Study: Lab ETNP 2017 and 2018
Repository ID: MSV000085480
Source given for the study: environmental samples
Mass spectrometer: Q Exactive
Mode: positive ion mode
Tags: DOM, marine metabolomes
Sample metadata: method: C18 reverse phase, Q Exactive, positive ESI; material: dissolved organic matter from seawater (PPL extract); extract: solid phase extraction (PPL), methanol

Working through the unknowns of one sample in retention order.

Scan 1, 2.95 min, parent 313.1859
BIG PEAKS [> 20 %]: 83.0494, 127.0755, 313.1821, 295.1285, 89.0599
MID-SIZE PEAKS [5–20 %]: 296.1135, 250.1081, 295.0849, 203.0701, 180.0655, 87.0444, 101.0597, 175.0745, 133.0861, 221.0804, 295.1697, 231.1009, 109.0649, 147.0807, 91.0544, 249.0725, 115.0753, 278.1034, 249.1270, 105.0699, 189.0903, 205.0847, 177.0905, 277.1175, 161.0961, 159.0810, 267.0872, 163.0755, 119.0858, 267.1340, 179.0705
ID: Fragments with one fitting formula: 133.0861 C6H13O3+, 109.0649 C7H9O+, 105.0699 C8H9+, 101.0597 C5H9O2+, 91.0544 C7H7+, 89.0599 C4H9O2+, 87.0444 C4H7O2+, 83.0494 C5H7O+. Often a marker: 89.0599 (polyethylene glycol unit); isomers are possible.

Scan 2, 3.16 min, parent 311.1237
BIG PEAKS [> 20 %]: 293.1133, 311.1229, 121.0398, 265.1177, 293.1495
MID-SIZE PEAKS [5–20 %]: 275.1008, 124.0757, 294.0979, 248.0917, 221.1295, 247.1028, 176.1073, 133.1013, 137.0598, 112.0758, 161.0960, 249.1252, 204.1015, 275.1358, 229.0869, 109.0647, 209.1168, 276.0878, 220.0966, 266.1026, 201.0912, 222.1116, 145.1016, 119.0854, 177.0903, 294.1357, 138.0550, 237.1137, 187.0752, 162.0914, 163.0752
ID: The ion is C14H19N2O6+. This scan alone may not settle the call. (p = 0.95).
Peak assignments: 109.0647: C7H9O+; 112.0758: C6H10NO+; 119.0854: C9H11+; 121.0398: C6H5N2O+; 124.0757: C7H10NO+; 133.1013: C10H13+; 137.0598: C8H9O2+; 138.0550: C7H8NO2+; 145.1016: C11H13+; 161.0960: C11H13O+; 162.0914: C10H12NO+; 163.0752: C10H11O2+; 176.1073: C11H14NO+; 177.0903: C11H13O2+; 187.0752: C12H11O2+; 201.0912: C13H13O2+; 204.1015: C12H14NO2+; 209.1168: C12H17O3+; 220.0966: C12H14NO3+ loss of C2H5NO3; 221.1295: C12H17N2O2+ loss of C2H2O4; 248.0917: C13H14NO4+ loss of CH5NO2; 265.1177: C13H17N2O4+ loss of CH2O2; 266.1026: C13H16NO5+ loss of CH3NO; 276.0878: C14H14NO5+ loss of H2O + NH3; 293.1133: C14H17N2O5+ loss of H2O; 294.0979: C14H16NO6+ loss of NH3; 311.1229: C14H19N2O6+ (precursor)

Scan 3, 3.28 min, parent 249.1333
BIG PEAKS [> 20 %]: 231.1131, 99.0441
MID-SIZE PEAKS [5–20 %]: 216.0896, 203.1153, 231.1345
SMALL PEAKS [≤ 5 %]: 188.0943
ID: The ion is C11H21O6+. Another ion of the same compound would help confirm this.

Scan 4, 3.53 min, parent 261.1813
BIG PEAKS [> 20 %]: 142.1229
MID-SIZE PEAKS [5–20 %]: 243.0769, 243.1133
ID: Tentative composition C12H25N2O4+. Likely class: Carboxylic acids and derivatives. (p = 0.62).
Peak assignments: 142.1229: C8H16NO+

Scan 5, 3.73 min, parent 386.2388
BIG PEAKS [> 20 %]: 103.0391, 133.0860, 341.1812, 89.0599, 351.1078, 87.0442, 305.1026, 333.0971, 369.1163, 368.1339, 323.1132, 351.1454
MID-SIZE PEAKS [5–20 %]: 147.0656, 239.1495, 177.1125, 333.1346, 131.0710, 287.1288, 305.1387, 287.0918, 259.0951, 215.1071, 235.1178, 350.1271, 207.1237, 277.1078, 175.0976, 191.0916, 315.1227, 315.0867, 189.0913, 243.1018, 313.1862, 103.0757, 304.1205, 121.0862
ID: Tentative composition C16H36NO9+. (p = 0.57).
Peak assignments: 87.0442: C4H7O2+; 89.0599: C4H9O2+; 103.0391: C4H7O3+; 103.0757: C5H11O2+; 121.0862: C5H13O3+; 131.0710: C6H11O3+; 133.0860: C6H13O3+; 147.0656: C6H11O4+; 175.0976: C8H15O4+; 177.1125: C8H17O4+; 189.0913: C12H13O2+; 191.0916: C8H15O5+; 207.1237: C9H19O5+; 239.1495: C10H23O6+; 313.1862: C13H29O8+ loss of C3H7NO; 341.1812: C14H29O9+ loss of C2H7N

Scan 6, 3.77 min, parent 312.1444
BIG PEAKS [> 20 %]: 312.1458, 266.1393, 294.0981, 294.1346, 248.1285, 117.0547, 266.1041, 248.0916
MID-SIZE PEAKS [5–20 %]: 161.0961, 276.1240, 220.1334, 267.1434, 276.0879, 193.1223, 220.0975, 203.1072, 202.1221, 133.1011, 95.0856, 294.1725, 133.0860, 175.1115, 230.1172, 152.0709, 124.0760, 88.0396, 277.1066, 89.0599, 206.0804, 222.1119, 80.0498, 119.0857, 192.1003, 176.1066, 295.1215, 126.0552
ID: [M+H]+ of C15H21NO6; best candidate, uncertain: Domoic acid, CC(=CC=CC(C)C(=O)O)C1CNC(C(=O)O)C1CC(=O)O. Likely class: Carboxylic acids and derivatives. (p = 0.54).
Possible structures for C15H21NO6 [M+H]+ (probability): Domoic acid, CC(=CC=CC(C)C(=O)O)C1CNC(C(=O)O)C1CC(=O)O (0.54); not listed (0.46)
Peak assignments: 80.0498: C5H6N+; 88.0396: C3H6NO2+; 89.0599: C4H9O2+; 95.0856: C7H11+; 117.0547: C5H9O3+; 119.0857: C9H11+; 124.0760: C7H10NO+; 126.0552: C6H8NO2+; 133.0860: C6H13O3+; 133.1011: C10H13+; 152.0709: C8H10NO2+; 161.0961: C11H13O+; 175.1115: C12H15O+; 176.1066: C11H14NO+; 193.1223: C12H17O2+; 202.1221: C13H16NO+; 203.1072: C13H15O2+; 206.0804: C11H12NO3+; 220.0975: C12H14NO3+ loss of C3H8O3; 220.1334: C13H18NO2+ loss of C2H4O4; 222.1119: C12H16NO3+ loss of C3H6O3; 230.1172: C14H16NO2+ loss of CH6O4; 248.0916: C13H14NO4+ loss of C2H8O2; 248.1285: C14H18NO3+ loss of CH2O2 + H2O; 266.1393: C14H20NO4+ loss of CH2O2; 276.1240: C15H18NO4+ loss of 2 H2O; 277.1066: C15H17O5+ loss of H2O + NH3; 294.1346: C15H20NO5+ loss of H2O; 312.1458: C15H22NO6+ (precursor)

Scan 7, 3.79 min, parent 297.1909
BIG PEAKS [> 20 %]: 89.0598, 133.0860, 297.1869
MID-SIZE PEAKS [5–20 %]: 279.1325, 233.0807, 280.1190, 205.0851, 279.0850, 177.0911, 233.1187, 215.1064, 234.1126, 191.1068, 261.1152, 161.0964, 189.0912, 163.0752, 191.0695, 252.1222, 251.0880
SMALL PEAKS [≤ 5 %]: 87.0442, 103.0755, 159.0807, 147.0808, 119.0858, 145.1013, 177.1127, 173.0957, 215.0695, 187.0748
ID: C13H29O7+; most likely C13H28O7 as [M+H]+. No structure assigned. This scan alone may not settle the call. (p = 0.93).
Possible structures for C13H28O7 [M+H]+ (probability): hexaethylene glycol monomethyl ether, COCCOCCOCCOCCOCCOCCO (0.41); not listed (0.59)
Peak assignments: 87.0442: C4H7O2+; 89.0598: C4H9O2+; 103.0755: C5H11O2+; 119.0858: C9H11+; 133.0860: C6H13O3+; 145.1013: C11H13+; 147.0808: C10H11O+; 159.0807: C11H11O+; 161.0964: C11H13O+; 163.0752: C10H11O2+; 177.1127: C8H17O4+

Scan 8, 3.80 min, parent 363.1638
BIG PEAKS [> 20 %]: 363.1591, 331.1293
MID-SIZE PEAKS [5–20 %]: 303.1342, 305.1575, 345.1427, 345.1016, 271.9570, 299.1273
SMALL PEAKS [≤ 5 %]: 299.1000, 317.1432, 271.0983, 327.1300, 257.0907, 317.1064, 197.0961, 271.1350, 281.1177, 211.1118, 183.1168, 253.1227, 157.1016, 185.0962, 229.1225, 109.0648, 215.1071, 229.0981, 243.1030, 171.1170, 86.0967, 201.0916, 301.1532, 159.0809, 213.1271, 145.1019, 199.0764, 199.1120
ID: Likely calcium adduct ion: CaC14H31N2O4S+. (p = 0.69)
